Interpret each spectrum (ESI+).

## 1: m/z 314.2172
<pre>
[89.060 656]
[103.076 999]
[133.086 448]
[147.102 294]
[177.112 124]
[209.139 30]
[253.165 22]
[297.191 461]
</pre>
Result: Likely hexaethylene glycol monomethyl ether, COCCOCCOCCOCCOCCOCCO (C13H28O7, [M+NH4]+). Class: Organooxygen compounds. tR 3.6 min.
Fragment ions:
  297.191 = C13H29O7+ (NH3 lost)
  147.102 = C7H15O3+ (piece *CCOCCOCCOC)
  133.086 = C6H13O3+
  103.076 = C5H11O2+ (piece *CCOCCOC)
  89.060 = C4H9O2+
Candidates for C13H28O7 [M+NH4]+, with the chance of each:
  hexaethylene glycol monomethyl ether, COCCOCCOCCOCCOCCOCCO (80%)
  none of these (20%)

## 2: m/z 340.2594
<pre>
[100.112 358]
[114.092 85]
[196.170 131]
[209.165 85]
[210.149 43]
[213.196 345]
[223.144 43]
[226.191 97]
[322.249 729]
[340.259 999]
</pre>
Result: Ion C18H34N3O3+, likely [M+H]+ of C18H33N3O3; structure open. Class: Lactams. tR 3.9 min.
Fragment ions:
  340.259 = C18H34N3O3+ precursor
  226.191 = C12H24N3O+
  223.144 = C12H19N2O2+
  213.196 = C12H25N2O+
  210.149 = C12H20NO2+
  209.165 = C12H21N2O+
  196.170 = C12H22NO+
  114.092 = C6H12NO+
  100.112 = C6H14N+
Candidates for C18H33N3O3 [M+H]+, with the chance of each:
  O=C1CCCCCNC(=O)CCCCC(=O)NCCCCCCN1 (in silico) (17%)
  O=C1CCCCCNC(=O)CCCCCNC(=O)CCCCCN1 (12%)
  none of these (71%)

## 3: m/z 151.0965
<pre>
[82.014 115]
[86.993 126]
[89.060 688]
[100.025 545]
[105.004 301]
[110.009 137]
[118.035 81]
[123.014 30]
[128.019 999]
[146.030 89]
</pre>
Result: Ion formula C6H15O4+; adduct and structure open. Much of the strong signal is not assigned to this ion. tR 1.0 min.

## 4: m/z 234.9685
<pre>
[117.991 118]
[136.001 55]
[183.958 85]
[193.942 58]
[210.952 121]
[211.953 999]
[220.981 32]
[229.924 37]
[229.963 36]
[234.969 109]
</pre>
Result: Reads as inorganic or metal-containing ion. tR 0.7 min.

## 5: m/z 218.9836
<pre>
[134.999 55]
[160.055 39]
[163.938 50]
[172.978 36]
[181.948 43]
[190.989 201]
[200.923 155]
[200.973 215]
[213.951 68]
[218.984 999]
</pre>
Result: Best ion formula, uncertain: C7H4N2NaO3S+. This spectrum alone may not be enough to confirm it. tR 0.7 min.
Fragment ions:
  218.984 = C7H4N2NaO3S+ precursor
  190.989 = C6H4N2NaO2S+ (CO lost)
  134.999 = C4H4N2NaS+ (C3O3 lost)

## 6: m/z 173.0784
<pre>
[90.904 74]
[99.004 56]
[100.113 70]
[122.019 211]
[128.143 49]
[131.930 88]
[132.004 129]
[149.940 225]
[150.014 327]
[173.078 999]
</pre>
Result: Best ion formula, uncertain: C6H14NaO4+. This spectrum alone may not be enough to confirm it. tR 1.1 min.

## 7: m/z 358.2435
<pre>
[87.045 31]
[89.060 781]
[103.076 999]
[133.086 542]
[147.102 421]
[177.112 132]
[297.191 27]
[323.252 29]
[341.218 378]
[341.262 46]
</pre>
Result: Likely COCCOCCOCCOCCOCCOCCOCCO (C15H32O8, [M+NH4]+). Class: Organooxygen compounds. tR 3.9 min.
Fragment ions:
  341.218 = C15H33O8+ (NH3 lost)
  177.112 = C8H17O4+
  147.102 = C7H15O3+ (piece *CCOCCOCCOC)
  133.086 = C6H13O3+
  103.076 = C5H11O2+ (piece *CCOCCOC)
  89.060 = C4H9O2+
Candidates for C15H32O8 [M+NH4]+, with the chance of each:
  COCCOCCOCCOCCOCCOCCOCCO (76%)
  none of these (24%)

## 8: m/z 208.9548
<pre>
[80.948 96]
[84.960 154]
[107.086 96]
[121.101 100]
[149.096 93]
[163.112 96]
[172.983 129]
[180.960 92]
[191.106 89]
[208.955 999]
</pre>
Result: Reads as inorganic or metal-containing ion. A better scan would help confirm this. tR 0.7 min.

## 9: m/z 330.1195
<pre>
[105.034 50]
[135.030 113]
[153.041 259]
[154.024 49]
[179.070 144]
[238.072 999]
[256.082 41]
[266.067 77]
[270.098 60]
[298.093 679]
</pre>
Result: Best ion formula, uncertain: C15H16N5O4+. tR 4.3 min.
Fragment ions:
  266.067 = C13H8N5O2+ (C2H8O2 lost)
  238.072 = C12H8N5O+ (C3H8O3 lost)
  179.070 = C10H11O3+
  154.024 = C5H4N3O3+
  153.041 = C5H5N4O2+
  135.030 = C5H3N4O+
  105.034 = C7H5O+

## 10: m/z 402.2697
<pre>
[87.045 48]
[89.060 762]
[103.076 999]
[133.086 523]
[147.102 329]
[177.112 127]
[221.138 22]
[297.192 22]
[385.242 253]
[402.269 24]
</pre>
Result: Likely COCCOCCOCCOCCOCCOCCOCCOCCO (C17H36O9, [M+NH4]+). Class: Organooxygen compounds. tR 4.2 min.
Fragment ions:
  402.269 = C17H40NO9+ precursor
  177.112 = C8H17O4+
  147.102 = C7H15O3+ (piece *CCOCCOCCOC)
  133.086 = C6H13O3+
  103.076 = C5H11O2+ (piece *CCOCCOC)
  89.060 = C4H9O2+
  87.045 = C4H7O2+
Candidates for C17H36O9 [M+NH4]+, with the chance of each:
  COCCOCCOCCOCCOCCOCCOCCOCCO (77%)
  none of these (23%)

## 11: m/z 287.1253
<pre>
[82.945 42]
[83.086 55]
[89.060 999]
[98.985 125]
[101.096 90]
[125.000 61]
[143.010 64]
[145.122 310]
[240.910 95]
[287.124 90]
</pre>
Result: Ion C10H24O7P+, likely [M+H]+ of C10H23O7P; structure open. Class: Organic phosphoric acids and derivatives. tR 3.5 min.
Fragment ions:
  287.124 = C10H24O7P+ precursor
  145.122 = C8H17O2+
  143.010 = C2H8O5P+
  125.000 = C2H6O4P+
  101.096 = C6H13O+
  98.985 = H4O4P+
  89.060 = C4H9O2+
  83.086 = C6H11+
Candidates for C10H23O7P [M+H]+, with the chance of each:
  CCCCOCCOCCOP(=O)(O)OCCO (in silico) (10%)
  2-[2-(2-butoxyethoxy)ethoxy]ethyl dihydrogen phosphate, CCCCOCCOCCOCCOP(=O)(O)O (in silico) (3%)
  none of these (87%)

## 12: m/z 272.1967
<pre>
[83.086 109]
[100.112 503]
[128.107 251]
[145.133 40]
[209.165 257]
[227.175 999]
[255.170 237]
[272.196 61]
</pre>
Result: Best ion formula, uncertain: C13H26N3O3+. Class: Carboxylic acids and derivatives. tR 3.0 min.
Fragment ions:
  272.196 = C13H26N3O3+ precursor
  255.170 = C13H23N2O3+ (NH3 lost)
  227.175 = C12H23N2O2+ (CH3NO lost)
  209.165 = C12H21N2O+ (CH5NO2 lost)
  145.133 = C7H17N2O+
  128.107 = C7H14NO+
  100.112 = C6H14N+
  83.086 = C6H11+

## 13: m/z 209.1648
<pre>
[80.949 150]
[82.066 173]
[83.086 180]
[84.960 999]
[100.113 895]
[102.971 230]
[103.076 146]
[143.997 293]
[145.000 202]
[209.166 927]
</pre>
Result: Ion formula C12H21N2O+; adduct and structure open. A better scan would help confirm this. tR 2.9 min.

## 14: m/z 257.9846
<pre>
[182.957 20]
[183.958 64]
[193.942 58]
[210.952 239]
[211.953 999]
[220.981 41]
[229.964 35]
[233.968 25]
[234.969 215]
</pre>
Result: Reads as inorganic or metal-containing ion. tR 0.7 min.

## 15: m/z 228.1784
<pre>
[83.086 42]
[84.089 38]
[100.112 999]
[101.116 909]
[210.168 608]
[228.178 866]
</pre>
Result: Ion formula C12H23N2O2+; adduct and structure open. What was isolated is the M+1 isotope of that ion. tR 2.8 min.

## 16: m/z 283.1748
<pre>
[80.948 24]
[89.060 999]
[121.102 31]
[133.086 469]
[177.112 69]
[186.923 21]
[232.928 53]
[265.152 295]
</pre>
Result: Likely Hexaethylene glycol, OCCOCCOCCOCCOCCOCCO (C12H26O7, [M+H]+). Class: Organooxygen compounds. tR 2.9 min.
Fragment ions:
  177.112 = C8H17O4+ (piece *CCOCCOCCOCCO)
  133.086 = C6H13O3+ (piece *CCOCCOCCO)
  89.060 = C4H9O2+ (piece *CCOCCO)
Candidates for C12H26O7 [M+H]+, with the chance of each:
  Hexaethylene glycol, OCCOCCOCCOCCOCCOCCO (82%)
  none of these (18%)

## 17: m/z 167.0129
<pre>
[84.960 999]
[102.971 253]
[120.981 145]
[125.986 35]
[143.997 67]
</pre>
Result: Reads as inorganic or metal-containing ion. tR 3.9 min.

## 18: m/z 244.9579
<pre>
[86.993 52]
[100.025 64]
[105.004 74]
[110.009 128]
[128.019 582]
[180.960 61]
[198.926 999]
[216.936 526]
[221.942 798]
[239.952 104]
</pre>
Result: Reads as inorganic or metal-containing ion. tR 0.7 min.

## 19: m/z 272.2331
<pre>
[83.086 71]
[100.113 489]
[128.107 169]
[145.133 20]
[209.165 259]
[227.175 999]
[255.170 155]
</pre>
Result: Losses from the precursor: C2H7N to 227.175. Low-mass fragments fit 128.107 C7H14NO+, 100.113 C6H14N+, 83.086 C6H11+. tR 3.0 min.

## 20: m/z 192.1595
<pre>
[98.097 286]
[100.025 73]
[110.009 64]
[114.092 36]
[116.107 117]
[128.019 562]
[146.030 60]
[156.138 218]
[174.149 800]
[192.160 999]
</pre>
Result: Likely Triisopropanolamine, CC(O)CN(CC(C)O)CC(C)O (C9H21NO3, [M+H]+). Class: Organonitrogen compounds. tR 0.8 min.
Fragment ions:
  192.160 = C9H22NO3+ precursor
  174.149 = C9H20NO2+ (H2O lost)
  156.138 = C9H18NO+ (2 H2O lost)
  116.107 = C6H14NO+ (C3H8O2 lost)
  114.092 = C6H12NO+ (C3H10O2 lost)
  98.097 = C6H12N+ (C3H10O3 lost)
Candidates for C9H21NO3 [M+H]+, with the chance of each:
  Triisopropanolamine, CC(O)CN(CC(C)O)CC(C)O (71%)
  none of these (29%)

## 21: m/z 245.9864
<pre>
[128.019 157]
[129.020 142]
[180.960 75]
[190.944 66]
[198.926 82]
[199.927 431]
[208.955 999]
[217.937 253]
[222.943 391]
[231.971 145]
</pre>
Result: Reads as inorganic or metal-containing ion. tR 0.7 min.

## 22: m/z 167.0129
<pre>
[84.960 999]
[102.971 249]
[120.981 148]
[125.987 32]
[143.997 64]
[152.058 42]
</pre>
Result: Reads as inorganic or metal-containing ion. tR 0.8 min.

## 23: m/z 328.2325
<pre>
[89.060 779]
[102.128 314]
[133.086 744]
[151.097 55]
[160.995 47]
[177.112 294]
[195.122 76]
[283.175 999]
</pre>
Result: Best ion formula, uncertain: C14H34NO7+. Class: Organooxygen compounds. tR 2.9 min.
Fragment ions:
  151.097 = C6H15O4+
  133.086 = C6H13O3+
  89.060 = C4H9O2+

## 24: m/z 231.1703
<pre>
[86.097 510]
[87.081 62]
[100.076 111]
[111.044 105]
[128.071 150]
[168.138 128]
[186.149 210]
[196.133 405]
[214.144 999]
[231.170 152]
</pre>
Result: Ion C11H23N2O3+, likely [M+H]+ of C11H22N2O3; structure open. tR 2.2 min.
Fragment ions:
  231.170 = C11H23N2O3+ precursor
  214.144 = C11H20NO3+ (NH3 lost)
  196.133 = C11H18NO2+ (H2O + NH3 lost)
  186.149 = C10H20NO2+ (CH3NO lost)
  168.138 = C10H18NO+ (CH5NO2 lost)
  128.071 = C6H10NO2+
  111.044 = C6H7O2+
  100.076 = C5H10NO+
  87.081 = C5H11O+
  86.097 = C5H12N+
Candidates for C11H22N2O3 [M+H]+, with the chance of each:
  NC(=O)CCCCC(=O)NCCCCCO (in silico) (14%)
  none of these (86%)

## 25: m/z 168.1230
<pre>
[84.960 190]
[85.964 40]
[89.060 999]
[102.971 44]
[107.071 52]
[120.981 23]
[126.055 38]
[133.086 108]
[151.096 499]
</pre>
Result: Likely Triethylene glycol, OCCOCCOCCO (C6H14O4, [M+NH4]+). Class: Organooxygen compounds. tR 1.0 min.
Fragment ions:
  151.096 = C6H15O4+ (NH3 lost)
  133.086 = C6H13O3+ (H2O + NH3 lost)
  107.071 = C4H11O3+ (piece *OCCOCCO)
  89.060 = C4H9O2+ (piece *CCOCCO)
Candidates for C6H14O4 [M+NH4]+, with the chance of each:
  Triethylene glycol, OCCOCCOCCO (81%)
  none of these (19%)

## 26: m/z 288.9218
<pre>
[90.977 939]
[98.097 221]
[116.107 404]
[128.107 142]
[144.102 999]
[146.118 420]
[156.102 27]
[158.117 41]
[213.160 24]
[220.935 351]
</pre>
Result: Reads as inorganic or metal-containing ion. A better scan would help confirm this. tR 4.2 min.

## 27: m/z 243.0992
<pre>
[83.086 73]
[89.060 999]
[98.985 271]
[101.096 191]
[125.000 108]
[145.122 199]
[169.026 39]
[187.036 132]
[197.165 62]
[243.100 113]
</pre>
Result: [M+H]+ of C8H19O6P; best candidate, uncertain: 2-(2-butoxyethoxy)ethyl dihydrogen phosphate, CCCCOCCOCCOP(=O)(O)O. Class: Organic phosphoric acids and derivatives. tR 3.4 min.
Fragment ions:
  243.100 = C8H20O6P+ precursor
  187.036 = C4H12O6P+ (C4H8 lost)
  145.122 = C8H17O2+ (H3PO4 lost)
  125.000 = C2H6O4P+
  101.096 = C6H13O+
  98.985 = H4O4P+
  89.060 = C4H9O2+
  83.086 = C6H11+
Candidates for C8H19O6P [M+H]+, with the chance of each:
  2-(2-butoxyethoxy)ethyl dihydrogen phosphate, CCCCOCCOCCOP(=O)(O)O (65%)
  none of these (35%)

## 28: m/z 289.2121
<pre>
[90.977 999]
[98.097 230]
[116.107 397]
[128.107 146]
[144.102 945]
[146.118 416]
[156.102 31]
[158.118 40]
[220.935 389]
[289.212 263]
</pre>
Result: Ion formula C14H29N2O4+; adduct and structure open. tR 4.2 min.
Fragment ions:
  289.212 = C14H29N2O4+ precursor
  158.118 = C8H16NO2+
  146.118 = C7H16NO2+
  144.102 = C7H14NO2+
  128.107 = C7H14NO+
  116.107 = C6H14NO+
  98.097 = C6H12N+

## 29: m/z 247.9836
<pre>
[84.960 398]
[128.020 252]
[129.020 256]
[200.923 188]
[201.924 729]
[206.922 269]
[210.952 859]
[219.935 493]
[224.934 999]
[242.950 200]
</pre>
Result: Reads as inorganic or metal-containing ion. tR 0.7 min.

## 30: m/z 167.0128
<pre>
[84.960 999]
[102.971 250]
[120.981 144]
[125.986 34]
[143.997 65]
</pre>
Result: Reads as inorganic or metal-containing ion. tR 3.0 min.

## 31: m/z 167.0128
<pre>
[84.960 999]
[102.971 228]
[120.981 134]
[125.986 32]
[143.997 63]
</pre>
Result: Reads as inorganic or metal-containing ion. tR 2.1 min.

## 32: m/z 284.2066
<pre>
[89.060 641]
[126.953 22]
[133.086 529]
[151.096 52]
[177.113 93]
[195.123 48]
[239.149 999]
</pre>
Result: [M+NH4]+ of C12H26O6; best candidate, uncertain: 3,6,9,12,15-Pentaoxaheptadecan-1-ol, CCOCCOCCOCCOCCOCCO. Class: Organooxygen compounds. tR 2.4 min.
Fragment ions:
  239.149 = C10H23O6+ (C2H7N lost)
  195.123 = C8H19O5+ (C4H11NO lost)
  151.096 = C6H15O4+
  133.086 = C6H13O3+
  89.060 = C4H9O2+
Candidates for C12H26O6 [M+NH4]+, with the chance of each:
  3,6,9,12,15-Pentaoxaheptadecan-1-ol, CCOCCOCCOCCOCCOCCO (55%)
  none of these (45%)

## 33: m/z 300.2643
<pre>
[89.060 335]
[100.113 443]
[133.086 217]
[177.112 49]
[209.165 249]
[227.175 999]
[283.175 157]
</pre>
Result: Low-mass fragments fit 100.113 C6H14N+, 89.060 C4H9O2+. Often a marker: 89.060 (polyethylene glycol unit); isomers are possible. tR 2.8 min.

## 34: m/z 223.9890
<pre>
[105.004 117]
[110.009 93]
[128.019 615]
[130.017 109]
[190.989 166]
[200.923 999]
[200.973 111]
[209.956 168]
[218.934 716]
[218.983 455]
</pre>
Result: Reads as inorganic or metal-containing ion. A better scan would help confirm this. tR 0.7 min.

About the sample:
Source given for the study: environmental samples
Instrument: Q Exactive
Preparation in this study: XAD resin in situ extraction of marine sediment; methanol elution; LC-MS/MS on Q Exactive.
Sample: extract: XAD resin in situ extraction; material: marine sediment
Study: LC-MS/MS of XAD in situ extraction of marine sediment
